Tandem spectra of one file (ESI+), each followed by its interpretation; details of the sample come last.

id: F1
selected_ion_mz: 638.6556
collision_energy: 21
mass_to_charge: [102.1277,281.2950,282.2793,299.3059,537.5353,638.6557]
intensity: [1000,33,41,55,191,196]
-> Candidate ion formulas, none certain: C40H84N3O2+ (score 0.70, explains 95%). Assuming C40H84N3O2+: fragments: 537.5353 C34H69N2O2+, 299.3059 C18H39N2O+, 282.2793 C18H36NO+, 102.1277 C6H16N+. Retention time: 398 s.

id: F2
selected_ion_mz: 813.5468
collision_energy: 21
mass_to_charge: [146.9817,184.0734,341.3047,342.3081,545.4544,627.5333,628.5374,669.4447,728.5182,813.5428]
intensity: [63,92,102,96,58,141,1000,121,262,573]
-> Composition C44H79NO10P+; not identified further. The selected precursor is its M+1 isotope peak. Retention time: 416 s.

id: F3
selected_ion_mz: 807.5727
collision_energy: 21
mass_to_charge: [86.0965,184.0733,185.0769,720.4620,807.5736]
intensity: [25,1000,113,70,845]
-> [M+H]+ of PC 38:6, C46H80NO8P. The selected precursor is its M+1 isotope peak. Confidence 0.90. Retention time: 418 s.

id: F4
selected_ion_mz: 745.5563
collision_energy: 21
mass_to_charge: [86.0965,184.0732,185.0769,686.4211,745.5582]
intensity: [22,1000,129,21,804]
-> Ion formula probably C41H79NO8P+. Retention time: 413 s.

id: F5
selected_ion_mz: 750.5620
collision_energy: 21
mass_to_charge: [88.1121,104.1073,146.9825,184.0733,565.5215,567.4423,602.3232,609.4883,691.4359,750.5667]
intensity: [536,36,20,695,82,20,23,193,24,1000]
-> Unassigned. Retention time: 412 s.

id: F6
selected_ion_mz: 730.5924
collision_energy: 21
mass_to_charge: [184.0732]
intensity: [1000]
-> Probably SM 36:2;O2, C41H81N2O6P, as [M+H]+. The selected precursor is its M+1 isotope peak. Confidence 0.87. The spectrum may be mixed. Retention time: 416 s.

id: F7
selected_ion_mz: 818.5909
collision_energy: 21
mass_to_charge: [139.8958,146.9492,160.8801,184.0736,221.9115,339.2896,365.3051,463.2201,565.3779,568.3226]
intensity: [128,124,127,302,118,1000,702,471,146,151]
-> Composition C44H85NO10P+; not identified further. This scan alone may not settle the call. Confidence 0.97. Retention time: 396 s.
Peak assignments: m/z 184.0736 C5H15NO4P+; m/z 339.2896 C21H39O3+; m/z 365.3051 C23H41O3+

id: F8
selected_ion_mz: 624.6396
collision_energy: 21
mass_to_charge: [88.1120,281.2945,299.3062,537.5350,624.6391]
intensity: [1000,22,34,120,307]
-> Candidate ion formulas, none certain: C39H82N3O2+ (score 0.48, explains 82%). Retention time: 398 s.

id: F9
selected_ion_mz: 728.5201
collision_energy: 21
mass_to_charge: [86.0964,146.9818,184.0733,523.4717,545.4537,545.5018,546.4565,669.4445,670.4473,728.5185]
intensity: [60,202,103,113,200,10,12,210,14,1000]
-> Ion formula probably C38H76NNaO8P+. Likely class: Glycerophospholipids. Confidence 0.86. Retention time: 415 s.
Peak assignments: m/z 86.0964 C5H12N+; m/z 146.9818 C2H5NaO4P+; m/z 523.4717 C33H63O4+; m/z 545.4537 C33H62NaO4+; m/z 669.4445 C35H67NaO8P+ (loss of C3H9N); m/z 728.5185 precursor

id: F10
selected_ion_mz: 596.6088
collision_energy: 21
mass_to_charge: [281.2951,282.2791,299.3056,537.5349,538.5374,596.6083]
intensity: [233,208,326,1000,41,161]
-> Candidate ion formulas, none certain: C37H78N3O2+ (score 0.47, explains 80%). Neutral losses: C3H9N to 537.5349. Retention time: 400 s.

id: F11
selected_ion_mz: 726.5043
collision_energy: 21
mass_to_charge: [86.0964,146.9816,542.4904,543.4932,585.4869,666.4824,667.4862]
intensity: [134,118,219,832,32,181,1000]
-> Not annotated. The spectrum may be mixed. Retention time: 413 s.

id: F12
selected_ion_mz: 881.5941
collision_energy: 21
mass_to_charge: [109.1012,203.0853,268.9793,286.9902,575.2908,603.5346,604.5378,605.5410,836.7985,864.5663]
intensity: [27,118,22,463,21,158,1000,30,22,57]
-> Ion formula probably C45H87NO13P+. The selected precursor is its M+1 isotope peak. Retention time: 400 s.

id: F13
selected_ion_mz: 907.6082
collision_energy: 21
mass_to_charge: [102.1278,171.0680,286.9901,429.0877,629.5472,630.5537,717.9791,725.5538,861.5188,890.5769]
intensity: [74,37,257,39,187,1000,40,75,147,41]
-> Composition C47H89NO13P+; not identified further. The selected precursor is its M+1 isotope peak. Retention time: 410 s.

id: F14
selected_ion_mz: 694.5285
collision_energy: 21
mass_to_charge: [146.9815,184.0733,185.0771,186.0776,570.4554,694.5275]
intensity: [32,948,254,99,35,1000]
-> [M+H]+ of PC 29:0, C37H74NO8P. The selected precursor is its M+2 isotope peak. Confidence 0.92. Retention time: 403 s.

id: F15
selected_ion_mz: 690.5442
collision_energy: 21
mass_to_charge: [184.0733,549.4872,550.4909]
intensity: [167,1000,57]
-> Probably PC O-30:1, C38H76NO7P, as [M+H]+. This scan alone may not settle the call. Confidence 0.86. The spectrum may be mixed. Retention time: 417 s.
Peak assignments: m/z 184.0733 C5H15NO4P+; m/z 549.4872 C35H65O4+

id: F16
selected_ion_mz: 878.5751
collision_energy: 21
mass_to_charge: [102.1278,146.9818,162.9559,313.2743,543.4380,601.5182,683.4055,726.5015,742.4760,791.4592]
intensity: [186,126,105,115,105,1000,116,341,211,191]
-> C45H85NO13P+; most likely C45H81O13P as [M+NH4]+. No structure assigned. Likely class: Glycerophospholipids. Confidence 0.86. Retention time: 396 s.
Peak assignments: m/z 313.2743 C19H37O3+; m/z 601.5182 C39H69O4+; m/z 742.4760 C40H71O10P+•

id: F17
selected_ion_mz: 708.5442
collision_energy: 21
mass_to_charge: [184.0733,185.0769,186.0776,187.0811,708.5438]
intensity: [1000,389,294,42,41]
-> A weak lead: PC 30:0, C38H76NO8P, [M+H]+. The selected precursor is its M+2 isotope peak. Confidence 0.56. Retention time: 415 s.

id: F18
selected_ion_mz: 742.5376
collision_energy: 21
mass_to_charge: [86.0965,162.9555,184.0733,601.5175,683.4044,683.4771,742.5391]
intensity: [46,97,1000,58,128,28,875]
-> Ion formula probably C41H77NO8P+. Likely class: Glycerophospholipids. Confidence 0.88. Retention time: 403 s.
Peak assignments: m/z 86.0965 C5H12N+; m/z 184.0733 C5H15NO4P+; m/z 601.5175 C39H69O4+; m/z 742.5391 precursor

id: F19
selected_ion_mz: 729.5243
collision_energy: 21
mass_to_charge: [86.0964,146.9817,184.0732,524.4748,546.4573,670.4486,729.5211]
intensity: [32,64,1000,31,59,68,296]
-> Ion formula probably C38H76NNaO8P+. Likely class: Glycerophospholipids. The selected precursor is its M+1 isotope peak. Confidence 0.85. The spectrum may be mixed. Retention time: 416 s.

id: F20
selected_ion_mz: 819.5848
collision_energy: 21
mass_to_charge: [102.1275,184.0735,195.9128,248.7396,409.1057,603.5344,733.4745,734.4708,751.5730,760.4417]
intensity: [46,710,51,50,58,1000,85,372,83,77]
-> Probably PS 37:2, C43H80NO10P, as [M+NH4]+. Another ion of the same compound would help confirm this. Confidence 0.82. Retention time: 418 s.
Peak assignments: m/z 102.1275 C6H16N+; m/z 184.0735 C5H15NO4P+; m/z 603.5344 C39H71O4+; m/z 733.4745 C37H70N2O10P+ (loss of C6H14)

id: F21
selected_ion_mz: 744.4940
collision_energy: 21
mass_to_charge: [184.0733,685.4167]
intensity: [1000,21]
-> Probably PC 30:0, C38H76NO8P, as [M+K]+. Another ion of the same compound would help confirm this. Confidence 0.87. The spectrum may be mixed. Retention time: 416 s.

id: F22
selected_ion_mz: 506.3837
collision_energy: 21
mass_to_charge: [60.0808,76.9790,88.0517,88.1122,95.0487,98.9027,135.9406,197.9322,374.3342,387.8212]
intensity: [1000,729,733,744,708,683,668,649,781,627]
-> Composition C30H52NO5+; not identified further. This scan alone may not settle the call. Some main peaks are unassigned, so the spectrum may be mixed. Retention time: 414 s.

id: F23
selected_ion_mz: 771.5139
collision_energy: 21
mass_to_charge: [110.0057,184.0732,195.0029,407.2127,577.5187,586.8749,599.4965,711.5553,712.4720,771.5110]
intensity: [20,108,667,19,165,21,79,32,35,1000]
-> Ion formula probably C40H77NaO10P+. Retention time: 405 s.
Peak assignments: m/z 184.0732 C9H12O4+•; m/z 195.0029 C3H9NaO6P+; m/z 577.5187 C37H69O4+; m/z 771.5110 precursor

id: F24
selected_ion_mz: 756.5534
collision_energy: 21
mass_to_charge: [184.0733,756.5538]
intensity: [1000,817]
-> C42H79NO8P+; most likely C42H78NO8P as [M+H]+. No structure assigned. Likely class: Glycerophospholipids. Confidence 0.88. Retention time: 417 s.
Peak assignments: m/z 184.0733 C5H15NO4P+; m/z 756.5538 precursor

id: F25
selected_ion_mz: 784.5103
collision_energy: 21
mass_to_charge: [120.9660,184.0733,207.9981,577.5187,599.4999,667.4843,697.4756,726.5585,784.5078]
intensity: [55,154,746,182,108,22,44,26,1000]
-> C40H76NNaO10P+; most likely C40H76NO10P as [M+Na]+. No structure assigned. Likely class: Glycerophospholipids. Confidence 0.78. Retention time: 415 s.
Peak assignments: m/z 207.9981 C3H8NNaO6P+; m/z 577.5187 C37H69O4+; m/z 599.4999 C37H68NaO4+; m/z 784.5078 precursor

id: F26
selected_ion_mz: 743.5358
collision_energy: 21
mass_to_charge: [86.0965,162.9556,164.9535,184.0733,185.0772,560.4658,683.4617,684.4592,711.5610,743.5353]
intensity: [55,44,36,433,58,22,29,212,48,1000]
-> Ion formula probably C40H76N2O8P+. Another ion of the same compound would help confirm this. Confidence 0.85. Retention time: 410 s.
Peak assignments: m/z 86.0965 C5H12N+; m/z 184.0733 C5H15NO4P+; m/z 560.4658 C35H62NO4+; m/z 684.4592 C37H67NO8P+ (loss of C3H9N); m/z 743.5353 precursor

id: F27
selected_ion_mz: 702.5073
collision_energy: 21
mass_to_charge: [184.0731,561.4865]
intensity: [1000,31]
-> Tentatively CCCCC=CCCCCCCCC(=O)OC(COC(=O)CCCCCCCC=CCCCCCCCC)COP(=O)(O)OCCNC or a related isomer (C38H72NO8P, [M+H]+). Likely class: Glycerophospholipids. Confidence 0.51. Retention time: 413 s.
Peak assignments: m/z 184.0731 C5H15NO4P+

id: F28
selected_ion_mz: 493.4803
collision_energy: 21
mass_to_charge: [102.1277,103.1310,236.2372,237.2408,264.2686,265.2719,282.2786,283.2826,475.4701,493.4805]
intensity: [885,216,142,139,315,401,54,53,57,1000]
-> Probably Cer 32:1;O2, C32H63NO3, as [M+H-H2O]+. The selected precursor is its M+1 isotope peak. Confidence 0.89. The spectrum may be mixed. Retention time: 414 s.

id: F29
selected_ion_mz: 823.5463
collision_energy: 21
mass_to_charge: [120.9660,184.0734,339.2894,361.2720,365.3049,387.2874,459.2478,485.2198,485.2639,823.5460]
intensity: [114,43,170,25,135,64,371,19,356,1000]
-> Ion formula probably C44H81NaO10P+. Retention time: 397 s.
Peak assignments: m/z 184.0734 C9H12O4+•; m/z 339.2894 C21H39O3+; m/z 361.2720 C21H38NaO3+; m/z 365.3049 C23H41O3+; m/z 387.2874 C23H40NaO3+; m/z 459.2478 C21H41NaO7P+; m/z 485.2639 C23H43NaO7P+; m/z 823.5460 precursor

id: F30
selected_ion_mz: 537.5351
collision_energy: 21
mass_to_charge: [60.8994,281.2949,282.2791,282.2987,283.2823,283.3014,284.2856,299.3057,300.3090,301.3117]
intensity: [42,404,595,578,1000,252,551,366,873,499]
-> Composition C34H69N2O2+; not identified further. This scan alone may not settle the call. Some main peaks are unassigned, so the spectrum may be mixed. Retention time: 402 s.

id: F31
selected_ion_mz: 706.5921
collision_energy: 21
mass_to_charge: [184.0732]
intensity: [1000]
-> Ion formula probably C39H82N2O6P+. The selected precursor is its M+1 isotope peak. Confidence 0.77. The spectrum may be mixed. Retention time: 418 s.

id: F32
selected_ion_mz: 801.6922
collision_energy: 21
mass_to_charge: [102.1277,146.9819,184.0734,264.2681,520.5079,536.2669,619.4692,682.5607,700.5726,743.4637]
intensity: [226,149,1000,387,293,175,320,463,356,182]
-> No annotation. Retention time: 408 s.

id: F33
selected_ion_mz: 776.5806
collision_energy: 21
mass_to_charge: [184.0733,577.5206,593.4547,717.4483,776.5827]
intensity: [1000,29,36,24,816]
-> A weak lead: PC 34:1;O, C42H82NO9P, [M+H]+. Confidence 0.63. Retention time: 409 s.
Peak assignments: m/z 184.0733 C5H15NO4P+; m/z 776.5827 precursor

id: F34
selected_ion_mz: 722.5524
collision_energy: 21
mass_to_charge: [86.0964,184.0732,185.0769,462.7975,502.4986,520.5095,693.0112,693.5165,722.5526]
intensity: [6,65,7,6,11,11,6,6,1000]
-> Candidate ion formulas, none certain: C40H77NNaO8+ (score 0.14, explains 72%). Retention time: 407 s.

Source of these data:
Species: Homo sapiens; human cytomegalovirus
Acquired on: Thermo Orbitrap Exploris 240
Time: 72 hours post infection
Strain: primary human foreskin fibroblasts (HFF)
Dose: 100 ug/mL
Treatment: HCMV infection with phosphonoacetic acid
Material: cultured primary fibroblast cells
Method: positive mode, reversed phase C18
Data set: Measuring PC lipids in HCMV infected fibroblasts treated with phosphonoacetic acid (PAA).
